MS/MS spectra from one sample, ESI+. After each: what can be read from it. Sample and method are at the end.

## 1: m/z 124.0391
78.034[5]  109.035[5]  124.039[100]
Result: Ion C6H6NO2+, likely [M+H]+ of C6H5NO2; structure open. A better scan would help confirm this. RT 8.2 min.
Annotated peaks: 124.039 precursor; 78.034 C5H4N+ loss of CH2O2
Structure candidates for C6H5NO2 [M+H]+, most likely first: Picolinic acid, O=C(O)c1ccccn1 (37%); nicotinic acid, O=C(O)c1cccnc1 (14%); something else (49%)

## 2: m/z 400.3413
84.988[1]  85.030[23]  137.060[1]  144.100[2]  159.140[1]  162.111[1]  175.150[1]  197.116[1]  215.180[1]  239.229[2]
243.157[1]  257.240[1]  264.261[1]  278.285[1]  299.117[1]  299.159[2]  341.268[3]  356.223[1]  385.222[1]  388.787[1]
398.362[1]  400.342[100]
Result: The ion is C23H46NO4+. RT 8.1 min.

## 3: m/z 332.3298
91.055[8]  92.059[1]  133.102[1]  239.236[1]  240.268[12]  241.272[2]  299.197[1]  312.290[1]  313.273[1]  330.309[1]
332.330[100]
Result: [M]+ of C23H42N; a weak lead is Benzyl-dimethyl-tetradecylammonium, CCCCCCCCCCCCCC[N+](C)(C)Cc1ccccc1 or something close to it. Class: Benzene and substituted derivatives. A better scan would help confirm this. RT 8.3 min.
Annotated peaks: 332.330 precursor; 240.268 C16H34N+ loss of C7H8; 133.102 C10H13+; 91.055 C7H7+
Structure candidates, most likely first: Benzyl-dimethyl-tetradecylammonium, CCCCCCCCCCCCCC[N+](C)(C)Cc1ccccc1 as [M]+ (52%); N-benzylhexadecan-1-amine, CCCCCCCCCCCCCCCCNCc1ccccc1 as [M+H]+ (3%); something else (45%)

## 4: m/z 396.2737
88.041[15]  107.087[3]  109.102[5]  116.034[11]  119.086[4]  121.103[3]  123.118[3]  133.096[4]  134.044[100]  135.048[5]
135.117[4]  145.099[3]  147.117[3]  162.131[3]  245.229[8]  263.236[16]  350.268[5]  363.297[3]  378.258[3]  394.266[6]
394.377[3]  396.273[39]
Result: Tentatively the lipid FA 18:2 amide of aspartic acid (C22H37NO5, [M+H]+). RT 8.3 min.
Annotated peaks: 396.273 precursor; 350.268 C21H36NO3+ loss of CH2O2; 263.236 C18H31O+; 134.044 C4H8NO4+; 119.086 C9H11+; 116.034 C4H6NO3+; 109.102 C8H13+

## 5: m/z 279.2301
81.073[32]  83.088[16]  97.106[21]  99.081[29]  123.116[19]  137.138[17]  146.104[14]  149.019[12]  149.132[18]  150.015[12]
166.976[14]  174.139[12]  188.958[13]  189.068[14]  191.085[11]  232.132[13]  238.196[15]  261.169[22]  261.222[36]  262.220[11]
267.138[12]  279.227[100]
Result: Ion formula probably C18H31O2+. Much of the strong signal is not assigned to this ion. RT 8.3 min.

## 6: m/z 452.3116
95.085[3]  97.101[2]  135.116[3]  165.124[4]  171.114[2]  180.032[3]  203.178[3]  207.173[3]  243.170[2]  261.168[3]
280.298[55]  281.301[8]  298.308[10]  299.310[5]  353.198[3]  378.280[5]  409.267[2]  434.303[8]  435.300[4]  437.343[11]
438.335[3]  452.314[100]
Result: Ion formula probably C22H47NO6P+. RT 8.3 min.
Annotated peaks: 452.314 precursor; 434.303 C22H45NO5P+ loss of H2O; 409.267 C20H42O6P+ loss of C2H5N; 298.308 C19H40NO+; 280.298 C19H38N+; 207.173 C14H23O+; 203.178 C15H23+; 171.114 C13H15+; 135.116 C10H15+; 97.101 C7H13+; 95.085 C7H11+

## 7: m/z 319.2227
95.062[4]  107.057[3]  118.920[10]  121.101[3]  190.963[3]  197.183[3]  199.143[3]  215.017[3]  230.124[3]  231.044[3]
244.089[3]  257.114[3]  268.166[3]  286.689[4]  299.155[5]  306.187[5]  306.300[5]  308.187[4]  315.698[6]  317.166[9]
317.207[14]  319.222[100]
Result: Ion formula probably C20H31O3+. A better scan would help confirm this. RT 8.3 min.

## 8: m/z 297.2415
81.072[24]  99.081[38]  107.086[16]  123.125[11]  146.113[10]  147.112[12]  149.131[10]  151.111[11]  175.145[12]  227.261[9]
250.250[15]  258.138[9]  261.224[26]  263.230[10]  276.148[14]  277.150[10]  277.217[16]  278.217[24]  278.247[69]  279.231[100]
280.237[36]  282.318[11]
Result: The ion is C18H33O3+. RT 8.2 min.

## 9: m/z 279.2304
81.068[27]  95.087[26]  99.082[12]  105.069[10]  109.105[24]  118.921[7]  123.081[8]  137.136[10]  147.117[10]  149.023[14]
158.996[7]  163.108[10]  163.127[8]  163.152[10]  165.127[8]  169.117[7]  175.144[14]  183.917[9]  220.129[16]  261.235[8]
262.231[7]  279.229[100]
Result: The ion is C18H31O2+. RT 8.3 min.

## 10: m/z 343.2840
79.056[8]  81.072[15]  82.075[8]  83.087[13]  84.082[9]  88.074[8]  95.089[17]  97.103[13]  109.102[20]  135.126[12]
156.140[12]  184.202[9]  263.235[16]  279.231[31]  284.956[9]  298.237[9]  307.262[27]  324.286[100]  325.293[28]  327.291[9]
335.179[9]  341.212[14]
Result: Ion formula probably C20H39O4+. A better scan would help confirm this. Much of the strong signal is not assigned to this ion. RT 8.2 min.

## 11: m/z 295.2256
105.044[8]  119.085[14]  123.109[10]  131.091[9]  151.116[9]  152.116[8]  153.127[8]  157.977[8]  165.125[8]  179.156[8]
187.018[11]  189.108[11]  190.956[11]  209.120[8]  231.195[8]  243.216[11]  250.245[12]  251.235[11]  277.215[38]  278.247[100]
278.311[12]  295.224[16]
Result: Ion formula probably C18H31O3+. Much of the strong signal is not assigned to this ion. RT 8.2 min.

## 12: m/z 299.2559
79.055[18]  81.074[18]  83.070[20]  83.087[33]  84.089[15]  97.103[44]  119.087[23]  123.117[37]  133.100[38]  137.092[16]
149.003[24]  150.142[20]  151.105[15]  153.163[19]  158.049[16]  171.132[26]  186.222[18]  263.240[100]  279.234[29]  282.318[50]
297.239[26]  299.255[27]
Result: Ion formula probably C18H35O3+. Much of the strong signal is not assigned to this ion. RT 8.1 min.

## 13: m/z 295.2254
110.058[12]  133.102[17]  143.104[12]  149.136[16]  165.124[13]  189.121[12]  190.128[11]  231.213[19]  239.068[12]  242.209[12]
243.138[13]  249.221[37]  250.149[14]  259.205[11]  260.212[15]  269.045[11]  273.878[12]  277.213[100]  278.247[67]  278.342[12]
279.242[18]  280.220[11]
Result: The ion is C18H31O3+. Much of the strong signal is not assigned to this ion. RT 8.2 min.

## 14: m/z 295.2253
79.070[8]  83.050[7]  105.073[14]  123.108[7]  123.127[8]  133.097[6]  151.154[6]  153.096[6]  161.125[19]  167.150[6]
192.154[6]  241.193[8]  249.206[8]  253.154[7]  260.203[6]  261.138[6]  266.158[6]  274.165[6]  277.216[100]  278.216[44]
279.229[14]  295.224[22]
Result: Ion formula probably C18H31O3+. RT 8.1 min.
Annotated peaks: 295.224 precursor; 277.216 C18H29O2+ loss of H2O; 241.193 C18H25+ loss of 3 H2O; 83.050 C5H7O+
Structure candidates for C18H30O3 [M+H]+, most likely first: OPC-8, CCC=CCC1C(=O)CCC1CCCCCCCC(=O)O (19%); something else (81%)

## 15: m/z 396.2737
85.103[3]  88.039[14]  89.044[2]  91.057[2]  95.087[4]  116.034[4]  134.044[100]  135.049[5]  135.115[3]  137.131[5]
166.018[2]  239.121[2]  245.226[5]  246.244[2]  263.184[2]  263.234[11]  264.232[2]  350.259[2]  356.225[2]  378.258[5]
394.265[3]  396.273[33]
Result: Tentatively the lipid FA 18:2 amide of aspartic acid (C22H37NO5, [M+H]+). RT 8.2 min.
Annotated peaks: 396.273 precursor; 378.258 C22H36NO4+ loss of H2O; 263.234 C18H31O+; 245.226 C18H29+; 137.131 C10H17+; 134.044 C4H8NO4+; 116.034 C4H6NO3+; 88.039 C3H6NO2+

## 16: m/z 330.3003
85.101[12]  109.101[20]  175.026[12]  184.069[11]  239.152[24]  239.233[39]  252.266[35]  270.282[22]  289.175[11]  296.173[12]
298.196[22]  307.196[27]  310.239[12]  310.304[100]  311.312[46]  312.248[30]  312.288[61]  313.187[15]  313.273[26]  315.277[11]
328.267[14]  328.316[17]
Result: Ion formula probably C19H40NO3+. Much of the strong signal is not assigned to this ion. RT 8.1 min.

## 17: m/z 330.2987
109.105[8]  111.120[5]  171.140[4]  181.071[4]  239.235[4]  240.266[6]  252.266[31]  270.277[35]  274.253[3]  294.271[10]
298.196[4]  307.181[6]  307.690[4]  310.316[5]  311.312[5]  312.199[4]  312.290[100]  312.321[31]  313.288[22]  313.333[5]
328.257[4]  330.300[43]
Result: Ion C19H40NO3+, likely [M+H]+ of C19H39NO3; structure open. RT 8.2 min.
Annotated peaks: 330.300 precursor; 312.290 C19H38NO2+ loss of H2O; 270.277 C17H36NO+ loss of C2H4O2; 252.266 C17H34N+ loss of C2H6O3; 240.266 C16H34N+ loss of C3H6O3; 239.235 C16H31O+ loss of C3H9NO2

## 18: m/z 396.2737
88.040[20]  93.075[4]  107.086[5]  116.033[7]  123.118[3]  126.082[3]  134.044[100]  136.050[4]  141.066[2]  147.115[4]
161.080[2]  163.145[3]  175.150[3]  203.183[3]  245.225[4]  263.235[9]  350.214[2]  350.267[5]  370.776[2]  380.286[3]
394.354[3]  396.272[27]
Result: Tentatively the lipid FA 18:2 amide of aspartic acid (C22H37NO5, [M+H]+). RT 8.3 min.
Annotated peaks: 396.272 precursor; 350.267 C21H36NO3+ loss of CH2O2; 263.235 C18H31O+; 134.044 C4H8NO4+; 116.033 C4H6NO3+; 107.086 C8H11+; 88.040 C3H6NO2+

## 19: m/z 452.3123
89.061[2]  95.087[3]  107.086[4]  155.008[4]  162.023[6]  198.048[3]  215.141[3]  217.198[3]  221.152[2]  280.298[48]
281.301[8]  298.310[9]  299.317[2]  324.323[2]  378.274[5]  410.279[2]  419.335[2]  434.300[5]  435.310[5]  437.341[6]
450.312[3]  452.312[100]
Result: Ion formula probably C22H47NO6P+. Class: Glycerophospholipids. RT 8.3 min.
Annotated peaks: 452.312 precursor; 434.300 C22H45NO5P+ loss of H2O; 378.274 C19H41NO4P+ loss of C3H6O2; 298.310 C19H40NO+; 280.298 C19H38N+; 215.141 C15H19O+; 155.008 C3H8O5P+; 107.086 C8H11+
Structure candidates for C22H46NO6P [M+H]+, most likely first: CCCCCCCCCCCCCCC=COCC(COP(=O)(O)OCCN)OC (19%); something else (81%)

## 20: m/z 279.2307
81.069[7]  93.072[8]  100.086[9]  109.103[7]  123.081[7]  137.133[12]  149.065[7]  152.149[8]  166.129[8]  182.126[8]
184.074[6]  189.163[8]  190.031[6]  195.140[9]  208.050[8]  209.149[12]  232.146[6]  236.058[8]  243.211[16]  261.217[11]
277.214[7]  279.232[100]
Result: Neutral losses: 2 H2O to 243.211. By mass alone: 137.133 C10H17+, 123.081 C8H11O+. RT 8.3 min.

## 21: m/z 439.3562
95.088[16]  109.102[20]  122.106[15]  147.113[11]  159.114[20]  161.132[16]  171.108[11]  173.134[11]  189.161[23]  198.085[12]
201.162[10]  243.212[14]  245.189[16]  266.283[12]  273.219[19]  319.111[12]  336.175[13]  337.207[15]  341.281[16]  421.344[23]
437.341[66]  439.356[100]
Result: The ion is C30H47O2+. RT 8.1 min.

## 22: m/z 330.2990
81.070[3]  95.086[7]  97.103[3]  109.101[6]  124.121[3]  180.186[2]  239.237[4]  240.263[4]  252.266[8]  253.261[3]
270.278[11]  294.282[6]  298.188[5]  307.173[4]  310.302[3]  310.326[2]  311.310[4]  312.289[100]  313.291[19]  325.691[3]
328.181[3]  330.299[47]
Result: Tentatively the lipid Cer 19:0;O2 (C19H39NO3, [M+H]+). RT 8.1 min.
Annotated peaks: 330.299 precursor; 312.289 C19H38NO2+ loss of H2O; 270.278 C17H36NO+ loss of C2H4O2; 252.266 C17H34N+ loss of C2H6O3; 239.237 C16H31O+ loss of C3H9NO2; 109.101 C8H13+; 95.086 C7H11+

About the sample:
Organism or sample type: Mus musculus
Mass spectrometer: maXis
Extract: ethanol-water (9:1)
Material: feces
Time: 2 months
Strain: C57Bl/6
Health: no IgA
Method: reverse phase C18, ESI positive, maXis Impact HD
Genotype: Iga knockout
Antibiotics: none
Treatment: normal chow diet
Study: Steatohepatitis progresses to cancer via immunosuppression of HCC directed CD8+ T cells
